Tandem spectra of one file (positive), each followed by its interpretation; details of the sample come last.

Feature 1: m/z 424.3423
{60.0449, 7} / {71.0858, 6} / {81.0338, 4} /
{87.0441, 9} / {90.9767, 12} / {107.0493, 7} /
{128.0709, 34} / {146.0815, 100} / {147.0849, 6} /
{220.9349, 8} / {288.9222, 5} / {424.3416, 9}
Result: Ion formula probably C25H46NO4+. Retention time: 5.1 min.
Assigned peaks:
60.0449 C2H6NO+
71.0858 C5H11+
81.0338 C5H5O+
87.0441 C4H7O2+
107.0493 C7H7O+
128.0709 C6H10NO2+
146.0815 C6H12NO3+
424.3416 C25H46NO4+ precursor

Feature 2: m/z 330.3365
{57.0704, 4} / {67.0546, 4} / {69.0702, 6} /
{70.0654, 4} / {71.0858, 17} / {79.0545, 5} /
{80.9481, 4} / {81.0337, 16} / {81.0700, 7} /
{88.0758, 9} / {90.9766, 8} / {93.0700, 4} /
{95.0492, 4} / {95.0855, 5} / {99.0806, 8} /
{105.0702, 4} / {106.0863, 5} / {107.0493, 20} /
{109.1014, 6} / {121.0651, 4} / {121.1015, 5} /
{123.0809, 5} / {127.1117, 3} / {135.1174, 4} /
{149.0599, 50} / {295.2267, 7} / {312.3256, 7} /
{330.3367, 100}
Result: Likely formula C20H40O2 ([M+NH4]+, ion C20H44NO2+). Retention time: 5.1 min.

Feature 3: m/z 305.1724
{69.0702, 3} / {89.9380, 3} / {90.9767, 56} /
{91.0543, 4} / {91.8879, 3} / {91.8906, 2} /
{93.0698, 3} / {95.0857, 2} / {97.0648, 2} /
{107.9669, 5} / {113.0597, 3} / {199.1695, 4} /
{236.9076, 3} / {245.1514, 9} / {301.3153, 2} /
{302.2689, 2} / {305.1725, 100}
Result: Ion formula probably C16H26NaO4+. This ion alone may not settle the call. Retention time: 5.1 min.

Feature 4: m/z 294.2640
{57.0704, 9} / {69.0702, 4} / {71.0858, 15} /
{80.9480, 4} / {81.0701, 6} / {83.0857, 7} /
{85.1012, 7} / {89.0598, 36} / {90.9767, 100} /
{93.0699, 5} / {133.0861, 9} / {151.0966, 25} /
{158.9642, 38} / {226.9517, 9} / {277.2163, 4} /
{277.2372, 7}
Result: Likely formula C15H32O4 ([M+NH4]+, ion C15H36NO4+). Some main peaks are unassigned, so the spectrum may be mixed. Retention time: 5.1 min.

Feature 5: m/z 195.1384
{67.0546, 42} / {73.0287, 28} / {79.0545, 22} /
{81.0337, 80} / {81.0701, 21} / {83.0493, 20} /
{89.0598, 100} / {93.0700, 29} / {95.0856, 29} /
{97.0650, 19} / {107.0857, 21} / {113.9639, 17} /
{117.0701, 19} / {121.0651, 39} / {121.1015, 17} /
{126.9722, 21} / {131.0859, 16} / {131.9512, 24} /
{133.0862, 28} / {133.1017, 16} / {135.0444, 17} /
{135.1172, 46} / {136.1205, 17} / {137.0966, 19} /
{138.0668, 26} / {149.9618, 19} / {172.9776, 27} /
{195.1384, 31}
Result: Likely formula C12H18O2 ([M+H]+, ion C12H19O2+). Retention time: 5.1 min.
Assigned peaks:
67.0546 C5H7+ loss of C7H12O2
73.0287 C3H5O2+ loss of C9H14
79.0545 C6H7+ loss of C6H12O2
81.0337 C5H5O+ loss of C7H14O
81.0701 C6H9+ loss of C6H10O2
83.0493 C5H7O+ loss of C7H12O
93.0700 C7H9+ loss of C5H10O2
95.0856 C7H11+ loss of C5H8O2
97.0650 C6H9O+ loss of C6H10O
107.0857 C8H11+ loss of C4H8O2
117.0701 C9H9+ loss of C3H10O2
121.0651 C8H9O+ loss of C4H10O
121.1015 C9H13+ loss of C3H6O2
131.0859 C10H11+ loss of C2H8O2
133.1017 C10H13+ loss of C2H6O2
135.1172 C10H15+ loss of C2H4O2
137.0966 C9H13O+ loss of C3H6O
138.0668 C8H10O2+•
195.1384 C12H19O2+ precursor

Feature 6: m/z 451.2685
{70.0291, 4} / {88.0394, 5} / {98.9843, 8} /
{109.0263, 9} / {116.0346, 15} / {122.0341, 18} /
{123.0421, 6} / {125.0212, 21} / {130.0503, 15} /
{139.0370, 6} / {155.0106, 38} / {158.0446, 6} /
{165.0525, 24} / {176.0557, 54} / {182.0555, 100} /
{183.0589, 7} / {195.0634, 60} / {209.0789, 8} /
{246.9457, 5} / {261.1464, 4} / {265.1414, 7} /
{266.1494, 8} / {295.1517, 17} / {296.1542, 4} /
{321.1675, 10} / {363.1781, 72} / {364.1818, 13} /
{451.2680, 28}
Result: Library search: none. Formula: undetermined. Fragments with one fitting formula: 130.0503 C5H8NO3+, 116.0346 C4H6NO3+. Retention time: 5.1 min.

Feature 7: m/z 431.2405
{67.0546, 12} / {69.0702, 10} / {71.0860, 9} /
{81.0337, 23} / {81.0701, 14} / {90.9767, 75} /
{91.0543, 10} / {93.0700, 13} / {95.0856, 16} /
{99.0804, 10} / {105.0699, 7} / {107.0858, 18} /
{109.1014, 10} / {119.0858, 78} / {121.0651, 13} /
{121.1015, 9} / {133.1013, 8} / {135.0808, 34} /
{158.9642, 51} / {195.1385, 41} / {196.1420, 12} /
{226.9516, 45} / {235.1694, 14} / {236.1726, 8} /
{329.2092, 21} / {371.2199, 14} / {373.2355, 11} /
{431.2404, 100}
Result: Ion formula probably C23H36NaO6+. Retention time: 5.1 min.
Assigned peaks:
67.0546 C5H7+
69.0702 C5H9+
71.0860 C5H11+
81.0337 C5H5O+
81.0701 C6H9+
91.0543 C7H7+
93.0700 C7H9+
95.0856 C7H11+
99.0804 C6H11O+
105.0699 C8H9+
107.0858 C8H11+
109.1014 C8H13+
119.0858 C9H11+
121.0651 C8H9O+
121.1015 C9H13+
133.1013 C10H13+
135.0808 C9H11O+
195.1385 C12H19O2+
235.1694 C15H23O2+ loss of C8H13NaO4
329.2092 C19H30NaO3+ loss of C4H6O3
371.2199 C21H32NaO4+ loss of C2H4O2
373.2355 C21H34NaO4+ loss of C2H2O2
431.2404 C23H36NaO6+ precursor

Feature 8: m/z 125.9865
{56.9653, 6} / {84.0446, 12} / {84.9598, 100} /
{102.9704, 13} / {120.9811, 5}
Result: Likely calcium adduct ion: CaC3H4NO2+. Retention time: 5.0 min.
